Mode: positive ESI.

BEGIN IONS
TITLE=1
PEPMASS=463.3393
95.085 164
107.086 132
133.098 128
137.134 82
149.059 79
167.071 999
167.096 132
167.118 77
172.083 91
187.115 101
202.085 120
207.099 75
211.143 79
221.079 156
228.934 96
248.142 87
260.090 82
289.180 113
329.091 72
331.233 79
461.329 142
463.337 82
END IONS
Ion formula probably C28H47O5+. Eluted at 20.8 min.

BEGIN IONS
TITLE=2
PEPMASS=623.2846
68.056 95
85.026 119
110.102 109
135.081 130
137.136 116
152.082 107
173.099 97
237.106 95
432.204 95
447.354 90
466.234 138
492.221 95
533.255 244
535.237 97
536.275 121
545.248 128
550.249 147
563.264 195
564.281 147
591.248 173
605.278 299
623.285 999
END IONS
Precursor loses C2H4O2 to 563.264. No formula scored well. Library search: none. Eluted at 24.8 min.

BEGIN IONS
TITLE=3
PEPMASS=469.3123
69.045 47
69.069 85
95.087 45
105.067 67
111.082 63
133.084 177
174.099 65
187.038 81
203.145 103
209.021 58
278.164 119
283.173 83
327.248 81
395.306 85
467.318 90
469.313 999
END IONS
Ion formula probably C24H46NaO7+. Another ion of the same compound would help confirm this. Eluted at 24.4 min.

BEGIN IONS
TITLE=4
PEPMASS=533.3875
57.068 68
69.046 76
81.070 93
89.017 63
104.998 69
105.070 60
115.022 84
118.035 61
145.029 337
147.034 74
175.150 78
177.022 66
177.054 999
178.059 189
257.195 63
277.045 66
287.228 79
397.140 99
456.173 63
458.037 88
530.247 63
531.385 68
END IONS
By mass alone: 105.070 C8H9+, 81.070 C6H9+. No formula scored well. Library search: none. Eluted at 25.1 min.

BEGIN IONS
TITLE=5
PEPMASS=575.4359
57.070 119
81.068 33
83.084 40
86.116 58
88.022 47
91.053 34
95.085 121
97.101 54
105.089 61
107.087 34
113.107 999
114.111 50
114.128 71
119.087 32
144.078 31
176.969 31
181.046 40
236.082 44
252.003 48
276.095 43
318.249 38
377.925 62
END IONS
By mass alone: 114.128 C7H16N+, 113.107 C6H13N2+, 97.101 C7H13+, 95.085 C7H11+, 57.070 C4H9+. No formula scored well. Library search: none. Eluted at 25.0 min.

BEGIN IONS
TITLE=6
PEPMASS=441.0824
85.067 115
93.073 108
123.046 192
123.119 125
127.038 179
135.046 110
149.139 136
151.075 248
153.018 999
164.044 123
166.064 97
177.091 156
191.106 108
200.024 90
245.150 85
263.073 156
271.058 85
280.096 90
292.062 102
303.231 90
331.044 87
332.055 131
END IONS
Ion formula probably C18H14ClF4N6O+. This scan alone may not settle the call. Eluted at 11.0 min.

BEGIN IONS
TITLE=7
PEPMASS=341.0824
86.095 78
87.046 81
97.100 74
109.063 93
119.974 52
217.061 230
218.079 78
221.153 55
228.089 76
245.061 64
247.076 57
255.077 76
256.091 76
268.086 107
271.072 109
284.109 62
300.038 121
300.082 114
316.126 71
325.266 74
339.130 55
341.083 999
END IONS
By mass alone: 97.100 C7H13+, 86.095 C5H12N+. No formula scored well. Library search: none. Eluted at 18.0 min.

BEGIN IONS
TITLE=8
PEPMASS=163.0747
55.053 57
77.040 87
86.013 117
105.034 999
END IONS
C10H11O2+; most likely C10H10O2 as [M+H]+. No structure assigned. Confidence 0.86. Eluted at 19.7 min.
Annotated peaks: 55.053: C4H7+ | 105.034: C7H5O+ loss of C3H6O
Candidates for C10H10O2 [M+H]+, with the chance of each: Benzoylacetone, CC(=O)CC(=O)c1ccccc1 (0.36) | [6-(2-methoxyethenyl)cyclohexa-2,4-dien-1-ylidene]methanone, COC=CC1C=CC=CC1=C=O (0.21) | 1-(7-methoxycyclohepta-1,3,4,6-tetraen-1-yl)ethanone, COC1=CC=C=CC=C1C(C)=O (0.11) | Allyl benzoate, C=CCOC(=O)c1ccccc1 (0.08) | something else (0.24)

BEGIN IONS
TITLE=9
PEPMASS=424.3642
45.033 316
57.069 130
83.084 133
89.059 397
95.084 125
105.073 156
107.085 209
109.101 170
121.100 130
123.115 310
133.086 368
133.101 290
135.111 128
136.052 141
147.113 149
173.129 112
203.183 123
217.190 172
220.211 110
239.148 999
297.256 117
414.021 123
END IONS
By mass alone: 133.101 C10H13+, 133.086 C6H13O3+, 121.100 C9H13+, 109.101 C8H13+, 107.085 C8H11+, 89.059 C4H9O2+, 57.069 C4H9+, 45.033 C2H5O+. No formula scored well. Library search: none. Eluted at 21.8 min.

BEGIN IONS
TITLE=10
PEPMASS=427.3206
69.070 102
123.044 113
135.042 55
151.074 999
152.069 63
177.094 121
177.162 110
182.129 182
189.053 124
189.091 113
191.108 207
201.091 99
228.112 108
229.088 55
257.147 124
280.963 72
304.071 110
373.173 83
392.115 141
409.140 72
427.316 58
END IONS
By mass alone: 123.044 C7H7O2+, 69.070 C5H9+. No formula scored well. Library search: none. Eluted at 11.5 min.

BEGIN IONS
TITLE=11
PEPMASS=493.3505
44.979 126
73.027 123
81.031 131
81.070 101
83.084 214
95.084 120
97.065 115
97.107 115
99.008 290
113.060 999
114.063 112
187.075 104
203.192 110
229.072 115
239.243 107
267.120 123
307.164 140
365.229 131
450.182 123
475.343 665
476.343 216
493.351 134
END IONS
Ion formula probably C29H49O6+. Eluted at 24.0 min.

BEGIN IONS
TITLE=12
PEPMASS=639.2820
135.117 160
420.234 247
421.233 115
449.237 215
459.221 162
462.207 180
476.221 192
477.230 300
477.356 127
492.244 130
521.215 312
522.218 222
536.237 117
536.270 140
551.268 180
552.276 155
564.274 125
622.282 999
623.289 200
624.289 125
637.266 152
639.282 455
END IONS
Precursor loses C6H10O5 to 477.230, C6H12O6 to 459.221. No formula scored well. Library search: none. Eluted at 25.5 min.

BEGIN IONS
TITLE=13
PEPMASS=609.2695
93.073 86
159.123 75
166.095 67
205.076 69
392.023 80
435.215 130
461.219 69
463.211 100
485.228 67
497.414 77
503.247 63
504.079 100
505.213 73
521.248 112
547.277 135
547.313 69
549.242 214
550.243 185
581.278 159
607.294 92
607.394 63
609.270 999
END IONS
Precursor loses C6H10O4 to 463.211. By mass alone: 159.123 C6H15N4O+. No formula scored well. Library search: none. Eluted at 25.3 min.

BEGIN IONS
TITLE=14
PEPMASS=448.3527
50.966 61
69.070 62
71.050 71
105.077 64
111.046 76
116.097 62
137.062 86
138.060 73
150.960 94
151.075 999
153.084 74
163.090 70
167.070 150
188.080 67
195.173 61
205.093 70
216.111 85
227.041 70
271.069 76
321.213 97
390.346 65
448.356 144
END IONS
By mass alone: 167.070 C9H11O3+, 151.075 C9H11O2+, 69.070 C5H9+. Candidate ion formulas, none certain: C24H51NO4P+ (34% of fragment height). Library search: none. Eluted at 23.3 min.

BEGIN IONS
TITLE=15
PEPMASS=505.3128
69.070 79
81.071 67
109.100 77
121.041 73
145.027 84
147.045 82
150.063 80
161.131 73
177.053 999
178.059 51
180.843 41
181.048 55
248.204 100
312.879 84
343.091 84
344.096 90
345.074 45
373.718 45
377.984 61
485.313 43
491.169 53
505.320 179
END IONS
Ion formula probably C29H45O7+. Confidence 0.61. Eluted at 21.7 min.
Annotated peaks: 69.070: C5H9+ | 109.100: C8H13+ | 145.027: C9H5O2+ | 161.131: C12H17+ | 177.053: C10H9O3+ | 181.048: C9H9O4+ | 505.320: precursor

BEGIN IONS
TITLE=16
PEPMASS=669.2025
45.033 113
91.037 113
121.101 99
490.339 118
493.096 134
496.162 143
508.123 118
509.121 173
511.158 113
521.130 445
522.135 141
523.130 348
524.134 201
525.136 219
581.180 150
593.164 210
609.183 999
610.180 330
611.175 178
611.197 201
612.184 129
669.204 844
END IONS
Precursor loses C2H4O2 to 609.183. By mass alone: 121.101 C9H13+, 45.033 C2H5O+. No formula scored well. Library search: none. Eluted at 25.1 min.

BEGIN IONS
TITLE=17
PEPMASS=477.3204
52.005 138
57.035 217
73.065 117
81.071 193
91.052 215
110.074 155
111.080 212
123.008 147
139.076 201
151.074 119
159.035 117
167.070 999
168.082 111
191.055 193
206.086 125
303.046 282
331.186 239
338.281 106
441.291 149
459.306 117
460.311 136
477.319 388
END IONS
Ion formula probably C28H45O6+. Eluted at 18.1 min.

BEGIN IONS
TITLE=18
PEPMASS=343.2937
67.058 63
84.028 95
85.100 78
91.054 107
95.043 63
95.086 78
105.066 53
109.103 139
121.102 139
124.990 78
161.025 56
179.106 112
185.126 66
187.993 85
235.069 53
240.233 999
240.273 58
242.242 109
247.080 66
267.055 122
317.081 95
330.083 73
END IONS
Ion formula C19H39N2O3+; adduct and structure open. Eluted at 13.7 min.

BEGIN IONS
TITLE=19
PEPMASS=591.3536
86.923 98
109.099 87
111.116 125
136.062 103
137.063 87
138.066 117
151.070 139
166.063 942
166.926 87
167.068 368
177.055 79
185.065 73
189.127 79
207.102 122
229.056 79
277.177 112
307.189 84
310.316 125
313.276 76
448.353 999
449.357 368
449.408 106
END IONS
By mass alone: 138.066 C6H8N3O+, 111.116 C8H15+. No formula scored well. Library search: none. Eluted at 21.4 min.

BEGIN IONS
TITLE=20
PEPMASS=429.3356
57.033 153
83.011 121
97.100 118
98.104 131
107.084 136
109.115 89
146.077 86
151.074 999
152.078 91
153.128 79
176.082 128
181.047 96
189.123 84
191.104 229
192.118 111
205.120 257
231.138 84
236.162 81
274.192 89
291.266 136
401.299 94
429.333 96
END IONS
Ion formula probably C28H45O3+. Confidence 0.83. Eluted at 11.3 min.
Annotated peaks: 57.033: C3H5O+ | 107.084: C8H11+ | 151.074: C9H11O2+ | 176.082: C11H12O2+• | 429.333: precursor

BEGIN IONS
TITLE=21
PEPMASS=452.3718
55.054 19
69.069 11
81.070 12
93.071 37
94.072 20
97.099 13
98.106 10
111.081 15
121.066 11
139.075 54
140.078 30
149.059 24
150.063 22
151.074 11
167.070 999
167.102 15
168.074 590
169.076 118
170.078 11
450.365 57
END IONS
By mass alone: 167.070 C9H11O3+, 139.075 C8H11O2+. No formula scored well. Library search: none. Eluted at 25.6 min.

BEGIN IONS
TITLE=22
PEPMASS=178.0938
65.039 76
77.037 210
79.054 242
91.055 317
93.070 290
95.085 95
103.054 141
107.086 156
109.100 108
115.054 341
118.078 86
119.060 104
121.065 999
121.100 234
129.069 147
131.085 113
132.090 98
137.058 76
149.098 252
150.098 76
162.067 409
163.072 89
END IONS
Ion formula C11H13O2+; adduct and structure open. The selected precursor is its M+1 isotope peak. Confidence 0.91. Eluted at 25.8 min.

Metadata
Source: Nepenthes x ventrata
Mass spectrometer: Bruker Daltonics maXis series
Treatment: untreated (no prey)
Method: concentrated injection, positive mode
Extract: polar (methanol buffer)
Time: 72 h
Material: leaf blade
Data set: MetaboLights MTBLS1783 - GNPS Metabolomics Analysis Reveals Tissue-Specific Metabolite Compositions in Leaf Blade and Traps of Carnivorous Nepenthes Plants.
